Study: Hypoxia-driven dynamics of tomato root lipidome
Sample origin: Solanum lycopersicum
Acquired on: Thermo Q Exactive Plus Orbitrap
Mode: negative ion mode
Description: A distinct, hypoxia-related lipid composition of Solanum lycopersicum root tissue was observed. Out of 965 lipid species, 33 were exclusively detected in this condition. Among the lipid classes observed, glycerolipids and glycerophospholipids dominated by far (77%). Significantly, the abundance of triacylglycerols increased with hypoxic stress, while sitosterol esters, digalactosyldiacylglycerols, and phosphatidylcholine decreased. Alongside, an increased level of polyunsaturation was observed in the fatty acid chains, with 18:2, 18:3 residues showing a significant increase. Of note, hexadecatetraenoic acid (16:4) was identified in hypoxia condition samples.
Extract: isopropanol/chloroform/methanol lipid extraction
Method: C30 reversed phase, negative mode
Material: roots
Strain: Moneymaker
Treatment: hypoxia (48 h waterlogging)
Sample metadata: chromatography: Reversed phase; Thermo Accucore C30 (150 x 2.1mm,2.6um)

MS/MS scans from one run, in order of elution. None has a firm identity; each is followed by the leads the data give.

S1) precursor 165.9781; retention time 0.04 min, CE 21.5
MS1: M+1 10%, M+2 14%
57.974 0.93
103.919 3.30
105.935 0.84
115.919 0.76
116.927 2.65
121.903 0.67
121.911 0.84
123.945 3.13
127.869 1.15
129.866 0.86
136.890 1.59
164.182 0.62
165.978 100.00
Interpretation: Likely inorganic or metal-containing ion.

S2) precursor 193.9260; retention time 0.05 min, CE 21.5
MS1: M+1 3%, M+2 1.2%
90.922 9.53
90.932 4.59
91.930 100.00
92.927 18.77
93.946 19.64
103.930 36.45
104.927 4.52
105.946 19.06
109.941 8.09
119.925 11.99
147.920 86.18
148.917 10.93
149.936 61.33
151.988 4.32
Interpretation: Likely inorganic or metal-containing ion.

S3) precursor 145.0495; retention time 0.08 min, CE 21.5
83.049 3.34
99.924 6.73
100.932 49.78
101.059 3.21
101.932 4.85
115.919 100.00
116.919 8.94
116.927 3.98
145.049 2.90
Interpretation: Likely inorganic or metal-containing ion. The spectrum may be mixed.

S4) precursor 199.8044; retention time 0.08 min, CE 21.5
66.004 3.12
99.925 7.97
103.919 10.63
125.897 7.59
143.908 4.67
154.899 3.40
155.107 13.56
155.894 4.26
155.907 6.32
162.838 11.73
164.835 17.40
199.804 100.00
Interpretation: Likely inorganic or metal-containing ion. The spectrum may be mixed.

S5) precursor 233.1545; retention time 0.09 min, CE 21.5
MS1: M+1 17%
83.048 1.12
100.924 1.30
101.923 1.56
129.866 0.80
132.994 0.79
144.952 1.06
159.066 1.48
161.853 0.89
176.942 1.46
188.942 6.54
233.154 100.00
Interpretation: Likely inorganic or metal-containing ion. This scan alone may not settle the call.

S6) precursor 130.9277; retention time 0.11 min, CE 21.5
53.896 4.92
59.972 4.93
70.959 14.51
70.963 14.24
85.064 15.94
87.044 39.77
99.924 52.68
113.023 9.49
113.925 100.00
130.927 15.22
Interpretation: Likely inorganic or metal-containing ion. The spectrum may be mixed.

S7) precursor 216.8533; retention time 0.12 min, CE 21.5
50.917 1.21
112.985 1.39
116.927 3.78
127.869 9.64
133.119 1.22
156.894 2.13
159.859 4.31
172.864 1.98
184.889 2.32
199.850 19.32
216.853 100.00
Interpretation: Likely inorganic or metal-containing ion.

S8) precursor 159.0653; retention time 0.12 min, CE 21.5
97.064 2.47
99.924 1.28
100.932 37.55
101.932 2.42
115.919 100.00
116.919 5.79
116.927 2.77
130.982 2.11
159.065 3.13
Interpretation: Likely inorganic or metal-containing ion. The spectrum may be mixed.
